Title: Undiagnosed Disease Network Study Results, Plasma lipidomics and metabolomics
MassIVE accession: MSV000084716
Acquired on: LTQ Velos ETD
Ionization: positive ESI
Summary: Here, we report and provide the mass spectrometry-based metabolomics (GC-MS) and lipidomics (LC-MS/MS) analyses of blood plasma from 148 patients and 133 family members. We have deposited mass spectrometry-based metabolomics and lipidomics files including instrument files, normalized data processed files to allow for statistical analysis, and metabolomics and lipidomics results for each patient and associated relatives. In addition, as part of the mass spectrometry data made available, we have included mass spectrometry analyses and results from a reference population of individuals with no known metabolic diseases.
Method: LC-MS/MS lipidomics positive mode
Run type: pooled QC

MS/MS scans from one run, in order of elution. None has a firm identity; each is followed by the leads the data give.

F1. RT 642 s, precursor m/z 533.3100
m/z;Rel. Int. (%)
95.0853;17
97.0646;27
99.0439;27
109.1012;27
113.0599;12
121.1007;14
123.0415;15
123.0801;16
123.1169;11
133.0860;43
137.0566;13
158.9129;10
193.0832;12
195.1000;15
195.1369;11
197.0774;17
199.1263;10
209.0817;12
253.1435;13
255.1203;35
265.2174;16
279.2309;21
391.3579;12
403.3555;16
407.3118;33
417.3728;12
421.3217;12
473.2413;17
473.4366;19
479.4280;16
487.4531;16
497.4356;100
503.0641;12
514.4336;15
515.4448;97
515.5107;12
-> Best ion formula, uncertain: C30H45O8+. This spectrum alone may not be enough to confirm it.

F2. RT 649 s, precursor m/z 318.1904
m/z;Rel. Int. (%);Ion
95.0487;2;
95.0851;8;C7H11+
97.0644;48;C6H9O+
99.0437;100;C5H7O2+
101.0595;15;C5H9O2+
109.0643;5;C7H9O+
111.0434;5;C6H7O2+
111.0804;5;C7H11O+
113.0594;12;C6H9O2+
115.0752;32;C6H11O2+
123.0804;8;C8H11O+
125.0595;5;C7H9O2+
127.0750;2;
137.0959;4;
139.0747;2;
141.0907;6;C8H13O2+
142.0988;3;
145.0493;5;C6H9O4+
153.0896;3;
157.0857;32;C8H13O3+
165.0906;4;
169.0859;5;C9H13O3+
257.9958;3;
276.0054;2;
283.1213;2;
-> Likely formula C15H24O6 ([M+NH4]+, ion C15H28NO6+). Confidence 0.88.
Structure candidates for C15H24O6 [M+NH4]+, most likely first: CC=COC1C(C2COC(C)(C)O2)OC2OC(C)(C)OC21, p=0.11; something else, p=0.89

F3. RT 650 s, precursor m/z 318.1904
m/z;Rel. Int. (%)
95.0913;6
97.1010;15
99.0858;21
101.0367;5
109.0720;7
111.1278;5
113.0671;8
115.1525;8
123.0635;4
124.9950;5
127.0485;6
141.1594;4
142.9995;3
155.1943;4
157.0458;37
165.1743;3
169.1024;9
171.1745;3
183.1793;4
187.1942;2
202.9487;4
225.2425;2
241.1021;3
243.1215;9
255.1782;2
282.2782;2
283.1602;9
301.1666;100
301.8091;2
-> Composition C15H28NO6+; not identified further. This scan alone may not settle the call.

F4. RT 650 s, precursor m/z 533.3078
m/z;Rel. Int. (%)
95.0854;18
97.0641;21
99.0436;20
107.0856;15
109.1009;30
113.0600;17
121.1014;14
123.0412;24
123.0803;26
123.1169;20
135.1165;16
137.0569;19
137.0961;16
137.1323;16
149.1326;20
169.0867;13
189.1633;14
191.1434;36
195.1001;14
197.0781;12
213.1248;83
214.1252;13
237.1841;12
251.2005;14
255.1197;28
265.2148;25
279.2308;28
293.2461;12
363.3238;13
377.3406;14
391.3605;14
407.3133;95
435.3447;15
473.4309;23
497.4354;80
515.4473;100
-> Fragments with one fitting formula: 149.1326 C11H17+, 137.1323 C10H17+, 137.0961 C9H13O+, 135.1165 C10H15+, 123.1169 C9H15+, 123.0803 C8H11O+, 121.1014 C9H13+, 113.0600 C6H9O2+, 109.1009 C8H13+, 107.0856 C8H11+, 95.0854 C7H11+.

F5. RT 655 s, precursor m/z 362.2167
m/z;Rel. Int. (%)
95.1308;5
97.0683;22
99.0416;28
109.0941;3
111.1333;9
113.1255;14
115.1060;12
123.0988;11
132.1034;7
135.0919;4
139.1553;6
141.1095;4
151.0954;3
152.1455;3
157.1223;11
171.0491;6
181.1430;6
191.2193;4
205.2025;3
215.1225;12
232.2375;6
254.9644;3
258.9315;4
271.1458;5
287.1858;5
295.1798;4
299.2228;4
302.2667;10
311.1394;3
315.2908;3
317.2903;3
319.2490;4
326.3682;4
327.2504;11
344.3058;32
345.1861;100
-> Composition C17H32NO7+; not identified further. This scan alone may not settle the call.

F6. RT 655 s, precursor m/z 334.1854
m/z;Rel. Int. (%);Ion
93.0701;13;C7H9+
95.0853;25;C7H11+
97.0645;100;C6H9O+
99.0437;65;C5H7O2+
101.0594;54;C5H9O2+
109.0643;30;C7H9O+
111.0803;28;C7H11O+
113.0596;39;C6H9O2+
115.0748;49;C6H11O2+
119.0852;18;C9H11+
120.9480;13;
123.0796;29;C8H11O+
125.0595;15;C7H9O2+
125.9294;14;
127.0748;19;C7H11O2+
131.0702;52;C6H11O3+
133.8798;14;
149.0595;15;C9H9O2+
151.1126;16;
158.1741;14;
160.8836;14;
162.1459;12;
169.0856;36;C9H13O3+
215.1275;53;C11H19O4+
255.9492;12;
259.0962;14;
274.1803;22;
316.1884;17;
316.2238;20;
317.2827;27;
-> Best ion formula, uncertain: C15H28NO7+. This spectrum alone may not be enough to confirm it. Confidence 0.82.

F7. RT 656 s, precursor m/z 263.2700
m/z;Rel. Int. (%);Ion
95.0852;2;
104.9921;12;
109.1011;3;
123.0804;4;
132.1382;100;C7H18NO+
137.0961;3;
203.1067;3;
205.0842;2;
217.1218;3;
217.1587;3;
227.1427;2;
245.1169;5;
245.1532;8;
245.1898;3;
245.2259;7;
-> Best ion formula, uncertain: C14H35N2O2+. Confidence 0.74.

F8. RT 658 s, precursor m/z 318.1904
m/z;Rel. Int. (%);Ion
95.0849;7;C7H11+
97.0644;41;C6H9O+
99.0436;100;C5H7O2+
99.0804;3;
101.0593;14;C5H9O2+
109.0645;4;C7H9O+
109.1009;3;
111.0432;4;
111.0801;4;C7H11O+
113.0592;7;C6H9O2+
115.0750;36;C6H11O2+
121.1007;2;
123.0804;7;C8H11O+
125.0596;4;
127.0752;4;
137.0962;5;C9H13O+
139.0754;2;
141.0907;8;C8H13O2+
143.0703;3;
145.0495;6;C6H9O4+
157.0856;41;C8H13O3+
167.1076;2;
169.0853;6;C9H13O3+
203.0913;5;C9H15O5+
223.0945;2;
257.9940;3;
300.1926;3;
-> Likely formula C15H24O6 ([M+NH4]+, ion C15H28NO6+). Confidence 0.87.
Structure candidates for C15H24O6 [M+NH4]+, most likely first: CC=COC1C(C2COC(C)(C)O2)OC2OC(C)(C)OC21, p=0.11; something else, p=0.89

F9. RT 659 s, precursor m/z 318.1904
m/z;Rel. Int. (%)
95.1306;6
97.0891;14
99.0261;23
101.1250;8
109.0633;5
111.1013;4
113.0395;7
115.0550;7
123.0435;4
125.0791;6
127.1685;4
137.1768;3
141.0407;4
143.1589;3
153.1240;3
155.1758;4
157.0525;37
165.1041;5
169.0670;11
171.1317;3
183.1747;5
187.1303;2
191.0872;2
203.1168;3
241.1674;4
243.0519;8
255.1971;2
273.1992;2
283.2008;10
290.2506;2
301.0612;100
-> Composition C15H28NO6+; not identified further. This scan alone may not settle the call. Some main peaks are unassigned, so the spectrum may be mixed.

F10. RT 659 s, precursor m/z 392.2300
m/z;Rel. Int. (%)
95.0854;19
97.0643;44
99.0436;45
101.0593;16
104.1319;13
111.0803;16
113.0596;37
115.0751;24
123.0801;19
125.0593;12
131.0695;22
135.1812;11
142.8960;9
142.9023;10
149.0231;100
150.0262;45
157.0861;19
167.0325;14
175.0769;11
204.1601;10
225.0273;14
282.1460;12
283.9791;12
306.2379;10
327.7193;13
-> Fragments with one fitting formula: 157.0861 C8H13O3+, 123.0801 C8H11O+, 115.0751 C6H11O2+, 113.0596 C6H9O2+, 111.0803 C7H11O+, 95.0854 C7H11+.

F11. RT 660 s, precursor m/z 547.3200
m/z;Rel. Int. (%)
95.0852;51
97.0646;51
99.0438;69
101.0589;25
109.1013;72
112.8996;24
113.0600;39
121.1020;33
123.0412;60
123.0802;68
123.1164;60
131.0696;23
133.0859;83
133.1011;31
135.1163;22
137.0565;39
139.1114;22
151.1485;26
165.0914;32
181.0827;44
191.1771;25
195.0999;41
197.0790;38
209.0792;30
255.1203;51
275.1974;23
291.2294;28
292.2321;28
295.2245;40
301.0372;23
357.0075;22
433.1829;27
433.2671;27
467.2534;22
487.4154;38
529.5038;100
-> Fragments with one fitting formula: 165.0914 C10H13O2+, 151.1485 C11H19+, 139.1114 C9H15O+, 135.1163 C10H15+, 133.1011 C10H13+, 133.0859 C6H13O3+, 123.1164 C9H15+, 123.0802 C8H11O+, 113.0600 C6H9O2+, 109.1013 C8H13+, 99.0438 C5H7O2+, 97.0646 C6H9O+, 95.0852 C7H11+. Often a marker: 133.0859 (polyethylene glycol unit); isomers are possible.

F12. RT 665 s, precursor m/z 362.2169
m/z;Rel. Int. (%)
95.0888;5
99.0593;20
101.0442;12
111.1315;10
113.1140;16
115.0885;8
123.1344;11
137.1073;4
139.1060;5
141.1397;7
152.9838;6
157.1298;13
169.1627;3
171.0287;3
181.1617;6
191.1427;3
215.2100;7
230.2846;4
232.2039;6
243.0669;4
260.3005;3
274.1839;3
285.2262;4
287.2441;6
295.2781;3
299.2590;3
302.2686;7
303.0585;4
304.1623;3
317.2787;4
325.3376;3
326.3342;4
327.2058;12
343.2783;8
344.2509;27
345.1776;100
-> Composition C17H32NO7+; not identified further. This scan alone may not settle the call.

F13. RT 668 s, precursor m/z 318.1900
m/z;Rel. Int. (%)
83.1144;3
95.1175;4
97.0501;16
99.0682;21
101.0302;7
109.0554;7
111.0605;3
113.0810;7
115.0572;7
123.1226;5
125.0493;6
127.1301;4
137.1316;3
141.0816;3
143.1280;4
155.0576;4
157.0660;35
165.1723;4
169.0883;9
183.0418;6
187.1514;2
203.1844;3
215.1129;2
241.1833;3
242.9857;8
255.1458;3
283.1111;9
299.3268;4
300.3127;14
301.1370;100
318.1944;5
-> Composition C15H28NO6+; not identified further. This scan alone may not settle the call. Some main peaks are unassigned, so the spectrum may be mixed.

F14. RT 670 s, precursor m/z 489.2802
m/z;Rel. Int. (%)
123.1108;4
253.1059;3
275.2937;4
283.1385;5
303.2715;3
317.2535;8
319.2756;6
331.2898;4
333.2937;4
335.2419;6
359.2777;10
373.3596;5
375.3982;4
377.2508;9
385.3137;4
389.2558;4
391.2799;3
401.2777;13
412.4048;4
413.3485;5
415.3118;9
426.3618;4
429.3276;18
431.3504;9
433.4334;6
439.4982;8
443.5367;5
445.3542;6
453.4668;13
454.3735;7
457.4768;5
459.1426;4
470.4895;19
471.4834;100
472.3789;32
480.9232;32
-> Best ion formula, uncertain: C26H42NaO7+. This scan alone may not settle the call. Some main peaks are unassigned, so the spectrum may be mixed.

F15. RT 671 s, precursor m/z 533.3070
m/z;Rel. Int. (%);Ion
95.0853;27;C7H11+
97.0645;23;C6H9O+
99.0435;19;C5H7O2+
109.1011;24;C8H13+
111.0803;15;C7H11O+
113.0594;14;C6H9O2+
121.1014;15;C9H13+
123.0417;28;C5H8NaO2+
123.0806;22;C8H11O+
123.1166;11;C9H15+
125.0593;14;C7H9O2+
125.0955;15;C8H13O+
133.0857;49;
135.1168;15;C10H15+
137.0574;19;C6H10NaO2+
137.0969;11;C9H13O+
137.1330;14;C10H17+
153.0924;11;
169.0856;12;C9H13O3+
181.0840;20;C8H14NaO3+
193.0840;16;C9H14NaO3+
195.0988;19;C9H16NaO3+
255.1200;31;C11H20NaO5+
265.1006;10;
265.2171;14;
279.2316;18;C18H31O2+
293.2469;13;C19H33O2+
329.1558;15;C14H26NaO7+
385.3195;11;
403.3539;17;
419.1865;14;
459.3439;100;
473.4312;13;
497.4345;45;
501.3516;30;
515.4460;66;
-> Best ion formula, uncertain: C28H46NaO8+. This scan alone may not settle the call. Confidence 0.78.

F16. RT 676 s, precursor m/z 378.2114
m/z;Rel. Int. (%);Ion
90.0882;16;
97.0640;74;C6H9O+
98.1326;14;
99.0437;100;C5H7O2+
101.0592;50;C5H9O2+
101.0826;18;
111.0797;24;C7H11O+
113.0595;40;C6H9O2+
115.0752;58;C6H11O2+
123.0805;47;C8H11O+
131.0703;35;C6H11O3+
141.0907;47;C8H13O2+
142.0989;25;
183.9376;17;
209.8495;22;
350.2562;17;
360.2558;21;
368.7064;18;
-> Best ion formula, uncertain: C17H32NO8+. This spectrum alone may not be enough to confirm it. Confidence 0.62.
